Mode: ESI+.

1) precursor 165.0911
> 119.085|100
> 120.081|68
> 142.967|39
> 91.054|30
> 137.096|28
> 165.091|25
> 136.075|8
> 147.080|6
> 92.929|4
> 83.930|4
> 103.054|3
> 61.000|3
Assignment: Mass differences fit CO to 137.096, CH2O2 to 119.085. Small ions: 137.096 C9H13O+, 136.075 C8H10NO+, 120.081 C8H10N+, 119.085 C9H11+, 91.054 C7H7+. RT 165 s.

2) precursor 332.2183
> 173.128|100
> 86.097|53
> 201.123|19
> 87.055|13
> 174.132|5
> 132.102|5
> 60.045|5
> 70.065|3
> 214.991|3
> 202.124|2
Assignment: Tentatively Ser-Ile-Leu, CCC(C)C(NC(=O)C(N)CO)C(=O)NC(CC(C)C)C(=O)O or a related isomer (C15H29N3O5, [M+H]+). Likely class: Carboxylic acids and derivatives. (p = 0.51). RT 165 s.
Peaks:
  60.045: C2H6NO+
  86.097: C5H12N+
  87.055: C3H7N2O+
  132.102: C6H14NO2+
  173.128: C8H17N2O2+
  201.123: C9H17N2O3+
Possible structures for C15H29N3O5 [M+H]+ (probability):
  Ser-Ile-Ile, CCC(C)C(NC(=O)C(NC(=O)C(N)CO)C(C)CC)C(=O)O, p=0.16
  Ser-Ile-Leu, CCC(C)C(NC(=O)C(N)CO)C(=O)NC(CC(C)C)C(=O)O, p=0.10
  Ser-Leu-Leu, CC(C)CC(NC(=O)C(CC(C)C)NC(=O)C(N)CO)C(=O)O, p=0.04
  Ser-Leu-Ile, CCC(C)C(NC(=O)C(CC(C)C)NC(=O)C(N)CO)C(=O)O, p=0.04
  other, p=0.66

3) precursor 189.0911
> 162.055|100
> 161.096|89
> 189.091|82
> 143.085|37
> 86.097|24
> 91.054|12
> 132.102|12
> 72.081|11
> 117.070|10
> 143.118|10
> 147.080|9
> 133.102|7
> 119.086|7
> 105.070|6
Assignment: Mass differences fit CO to 161.096, CH2O2 to 143.085. Small ions: 143.085 C11H11+, 133.102 C10H13+, 119.086 C9H11+, 117.070 C9H9+, 105.070 C8H9+, 91.054 C7H7+, 86.097 C5H12N+, 72.081 C4H10N+. RT 166 s.

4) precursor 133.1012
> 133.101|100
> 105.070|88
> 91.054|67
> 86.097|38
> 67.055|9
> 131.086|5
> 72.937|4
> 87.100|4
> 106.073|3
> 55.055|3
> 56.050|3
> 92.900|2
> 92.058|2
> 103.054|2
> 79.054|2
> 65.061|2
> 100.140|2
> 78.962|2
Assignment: Mass differences fit C2H4 to 105.070, C3H6 to 91.054. Small ions: 131.086 C10H11+, 105.070 C8H9+, 91.054 C7H7+, 67.055 C5H7+. RT 166 s.

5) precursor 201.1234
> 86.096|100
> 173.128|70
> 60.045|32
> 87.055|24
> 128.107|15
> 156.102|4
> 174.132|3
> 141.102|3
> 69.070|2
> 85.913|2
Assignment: Ion C9H17N2O3+, likely [M+H]+ of C9H16N2O3; structure open. (p = 0.87). RT 166 s.
Peaks:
  60.045: C2H6NO+
  86.096: C5H12N+
  87.055: C3H7N2O+
  128.107: C7H14NO+ (loss of C2H3NO2)
  173.128: C8H17N2O2+ (loss of CO)
Possible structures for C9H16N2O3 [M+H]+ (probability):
  Cyclo-(Ile-Ser), CCC(C)C1NC(=O)C(CO)NC1=O, p=0.22
  CC(C)CC1N=C(O)C(CO)N=C1O, p=0.19
  other, p=0.59

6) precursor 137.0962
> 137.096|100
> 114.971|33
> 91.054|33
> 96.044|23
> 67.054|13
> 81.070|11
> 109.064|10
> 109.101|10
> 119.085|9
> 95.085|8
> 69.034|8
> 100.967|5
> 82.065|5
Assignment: Ion formula C9H13O+; adduct and structure open. (p = 1.00). RT 167 s.
Peaks:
  67.054: C5H7+ (loss of C4H6O)
  69.034: C4H5O+ (loss of C5H8)
  81.070: C6H9+ (loss of C3H4O)
  91.054: C7H7+ (loss of C2H6O)
  95.085: C7H11+ (loss of C2H2O)
  109.064: C7H9O+ (loss of C2H4)
  109.101: C8H13+ (loss of CO)
  119.085: C9H11+ (loss of H2O)
  137.096: C9H13O+ precursor

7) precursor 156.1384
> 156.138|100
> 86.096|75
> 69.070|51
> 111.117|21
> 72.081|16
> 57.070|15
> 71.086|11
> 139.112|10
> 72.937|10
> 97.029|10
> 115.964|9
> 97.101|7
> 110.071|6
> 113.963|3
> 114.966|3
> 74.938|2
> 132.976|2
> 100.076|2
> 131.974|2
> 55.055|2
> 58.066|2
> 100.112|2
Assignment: A weak lead: FA 9:1 amide, C9H17NO, [M+H]+. (p = 0.56). RT 167 s.
Peaks:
  57.070: C4H9+ (loss of C5H9NO)
  69.070: C5H9+ (loss of C4H9NO)
  71.086: C5H11+ (loss of C4H7NO)
  72.081: C4H10N+ (loss of C5H8O)
  86.096: C5H12N+ (loss of C4H6O)
  97.101: C7H13+ (loss of C2H5NO)
  111.117: C8H15+ (loss of CH3NO)
  139.112: C9H15O+ (loss of NH3)
  156.138: C9H18NO+ precursor

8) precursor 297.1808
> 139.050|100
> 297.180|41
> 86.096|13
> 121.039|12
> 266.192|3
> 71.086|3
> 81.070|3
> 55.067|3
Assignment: Ion C15H25N2O4+, likely [M+H]+ of C15H24N2O4; structure open. A better scan would help confirm this. (p = 0.77). RT 168 s.
Peaks:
  86.096: C5H12N+
  121.039: C6H5N2O+
  139.050: C6H7N2O2+
  297.180: C15H25N2O4+ precursor
Possible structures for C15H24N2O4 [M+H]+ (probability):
  CCOC(=O)c1cnn(C)c1COC1CCCC(OC)C1, p=0.10
  other, p=0.90

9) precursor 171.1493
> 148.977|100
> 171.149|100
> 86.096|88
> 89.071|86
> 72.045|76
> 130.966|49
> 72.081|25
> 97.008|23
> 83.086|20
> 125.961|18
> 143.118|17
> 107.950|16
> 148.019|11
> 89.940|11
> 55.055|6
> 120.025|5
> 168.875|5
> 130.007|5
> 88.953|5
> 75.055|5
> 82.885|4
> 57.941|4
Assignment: Tentative composition C9H19N2O+. (p = 0.86). RT 169 s.
Peaks:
  55.055: C4H7+
  72.045: C3H6NO+ (loss of C6H13N)
  72.081: C4H10N+ (loss of C5H9NO)
  75.055: C2H7N2O+ (loss of C7H12)
  83.086: C6H11+ (loss of C3H8N2O)
  86.096: C5H12N+ (loss of C4H7NO)
  89.071: C3H9N2O+ (loss of C6H10)
  143.118: C7H15N2O+ (loss of C2H4)
  171.149: C9H19N2O+ precursor

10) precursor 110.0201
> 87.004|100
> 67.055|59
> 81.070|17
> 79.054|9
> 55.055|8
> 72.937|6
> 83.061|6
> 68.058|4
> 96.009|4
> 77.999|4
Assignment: Probably not a sample metabolite as such: magnesium adduct ion, MgC2H4N3O+. A better scan would help confirm this. (p = 0.90). RT 171 s.

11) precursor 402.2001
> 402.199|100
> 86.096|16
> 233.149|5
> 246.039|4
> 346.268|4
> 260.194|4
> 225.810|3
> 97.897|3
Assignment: Tentatively Thr-Ile-Phe, CCC(C)C(NC(=O)C(N)C(C)O)C(=O)NC(Cc1ccccc1)C(=O)O or a related isomer (C19H29N3O5, [M+Na]+). Likely class: Polypeptides. This ion alone may not settle the call. (p = 0.52). RT 172 s.
Peaks:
  86.096: C5H12N+
  233.149: C10H21N2O4+
  402.199: C19H29N3NaO5+ precursor

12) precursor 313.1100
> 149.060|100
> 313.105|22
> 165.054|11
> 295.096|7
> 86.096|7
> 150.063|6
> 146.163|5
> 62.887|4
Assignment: Small ions: 86.096 C5H12N+. Tentative formulas, best first: C15H21O5S+ (score 0.25, explains 53%). RT 180 s.

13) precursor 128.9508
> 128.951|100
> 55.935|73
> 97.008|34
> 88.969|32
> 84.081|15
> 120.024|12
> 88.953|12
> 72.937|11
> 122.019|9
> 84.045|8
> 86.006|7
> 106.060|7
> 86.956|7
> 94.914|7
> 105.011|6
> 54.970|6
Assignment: Likely inorganic or metal-containing ion. (p = 0.80). RT 181 s.

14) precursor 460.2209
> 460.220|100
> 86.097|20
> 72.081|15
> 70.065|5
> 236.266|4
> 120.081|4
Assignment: Tentative composition C25H31N3NaO4+. A better scan would help confirm this. (p = 0.77). RT 182 s.
Peaks:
  70.065: C4H8N+
  72.081: C4H10N+
  86.097: C5H12N+
  120.081: C8H10N+
  460.220: C25H31N3NaO4+ precursor
Possible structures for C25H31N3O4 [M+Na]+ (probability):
  Dicoumaroyl Spermidine, O=C(C=Cc1ccc(O)cc1)NCCCCNCCCNC(=O)C=Cc1ccc(O)cc1, p=0.10
  O=C1CC(c2ccc(O)cc2)NCCCN(C(=O)C=Cc2ccc(O)cc2)CCCCN1, p=0.09
  Lunarine, O=C1CCC23C=CC(=O)NCCCCNCCCNC(=O)C=Cc4ccc(c2c4)OC3C1, p=0.06
  other, p=0.75

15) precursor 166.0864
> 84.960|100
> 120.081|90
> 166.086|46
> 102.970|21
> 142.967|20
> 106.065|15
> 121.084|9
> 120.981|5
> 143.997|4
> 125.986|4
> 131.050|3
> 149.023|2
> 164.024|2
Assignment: Ion formula C9H12NO2+; adduct and structure open. RT 183 s.

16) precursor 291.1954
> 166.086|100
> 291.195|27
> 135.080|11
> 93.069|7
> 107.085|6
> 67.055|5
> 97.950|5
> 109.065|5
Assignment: Tentative composition C18H27O3+. Some main peaks are unassigned, so the spectrum may be mixed. RT 184 s.

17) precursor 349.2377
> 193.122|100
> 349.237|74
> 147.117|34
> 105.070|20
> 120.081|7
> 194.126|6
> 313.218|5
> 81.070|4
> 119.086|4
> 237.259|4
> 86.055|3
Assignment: Tentative composition C21H33O4+. (p = 0.83). RT 186 s.
Peaks:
  81.070: C6H9+
  105.070: C8H9+
  119.086: C9H11+
  147.117: C11H15+
  193.122: C12H17O2+
  349.237: C21H33O4+ precursor
Possible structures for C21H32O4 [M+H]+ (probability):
  Alfadolone, CC12CC(=O)C3C(CCC4CC(O)CCC43C)C1CCC2C(=O)CO, p=0.38
  other, p=0.62

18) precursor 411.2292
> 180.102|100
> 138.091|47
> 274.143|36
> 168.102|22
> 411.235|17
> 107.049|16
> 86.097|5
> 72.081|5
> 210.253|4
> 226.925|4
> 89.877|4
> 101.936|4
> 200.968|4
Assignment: Ion C24H31N2O4+, likely [M+H]+ of C24H30N2O4; structure open. (p = 0.87). RT 187 s.
Peaks:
  72.081: C4H10N+
  86.097: C5H12N+
  107.049: C7H7O+
  138.091: C8H12NO+
  168.102: C9H14NO2+
  180.102: C10H14NO2+
  274.143: C16H20NO3+

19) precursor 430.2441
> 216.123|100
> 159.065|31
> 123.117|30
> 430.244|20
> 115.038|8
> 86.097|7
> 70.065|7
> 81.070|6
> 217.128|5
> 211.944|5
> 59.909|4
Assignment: [M+H]+ of C21H35NO8, probably COC(=O)CCC(=O)OCCN1C(C)(C)CC(OC(=O)CCC(=O)OC)CC1(C)C. (p = 0.76). RT 187 s.
Peaks:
  70.065: C4H8N+
  81.070: C6H9+
  86.097: C5H12N+
  115.038: C5H7O3+ (piece *C(=O)CCC(=O)OC)
  123.117: C9H15+
  159.065: C7H11O4+ (piece *CCOC(=O)CCC(=O)OC)
  216.123: C10H18NO4+
  430.244: C21H36NO8+ precursor
Possible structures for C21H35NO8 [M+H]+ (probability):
  COC(=O)CCC(=O)OCCN1C(C)(C)CC(OC(=O)CCC(=O)OC)CC1(C)C, p=0.76
  other, p=0.24

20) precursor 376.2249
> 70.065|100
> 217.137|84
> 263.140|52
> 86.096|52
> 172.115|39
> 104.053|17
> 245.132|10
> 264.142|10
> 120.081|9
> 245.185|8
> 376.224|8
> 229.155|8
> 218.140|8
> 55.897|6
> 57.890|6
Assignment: Ion C20H30N3O4+, likely [M+H]+ of C20H29N3O4; structure open. (p = 0.73). RT 189 s.
Peaks:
  70.065: C4H8N+
  86.096: C5H12N+
  120.081: C8H10N+
  229.155: C11H21N2O3+
  245.132: C19H17+
  245.185: C12H25N2O3+
  263.140: C14H19N2O3+
  376.224: C20H30N3O4+ precursor

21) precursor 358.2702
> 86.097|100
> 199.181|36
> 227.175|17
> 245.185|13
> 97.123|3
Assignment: Ion C18H36N3O4+, likely [M+H]+ of C18H35N3O4; structure open. (p = 0.99). RT 189 s.
Peaks:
  86.097: C5H12N+
  199.181: C11H23N2O+
  227.175: C12H23N2O2+
Possible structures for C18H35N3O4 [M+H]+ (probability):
  Leu-leu-leu, CC(C)CC(N)C(=O)NC(CC(C)C)C(=O)NC(CC(C)C)C(=O)O, p=0.15
  Ile-Ile-Ile, CCC(C)C(N)C(=O)NC(C(=O)NC(C(=O)O)C(C)CC)C(C)CC, p=0.04
  other, p=0.81

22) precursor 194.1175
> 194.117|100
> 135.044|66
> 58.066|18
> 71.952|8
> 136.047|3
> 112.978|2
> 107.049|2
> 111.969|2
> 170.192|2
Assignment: [M]+ of C11H16NO2; best candidate, uncertain: (4-carboxyphenyl)methyl-trimethylazanium, C[N+](C)(C)Cc1ccc(C(=O)O)cc1. (p = 0.57). RT 190 s.
Peaks:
  58.066: C3H8N+
  135.044: C8H7O2+ (loss of C3H9N)
  194.117: C11H16NO2+ precursor
Possible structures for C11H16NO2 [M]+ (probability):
  (4-carboxyphenyl)methyl-trimethylazanium, C[N+](C)(C)Cc1ccc(C(=O)O)cc1, p=0.57
  (3-carboxyphenyl)methyl-trimethylazanium, C[N+](C)(C)Cc1cccc(C(=O)O)c1, p=0.06
  other, p=0.37

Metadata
Organism: Rattus
Mass spectrometer: Q Exactive
Preparation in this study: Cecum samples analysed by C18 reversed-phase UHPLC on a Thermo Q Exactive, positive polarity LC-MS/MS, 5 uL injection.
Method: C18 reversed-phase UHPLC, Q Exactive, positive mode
Material: cecum
Title: SEED - Rat Cecum
Tags: SEED, CMI, rat, cecum
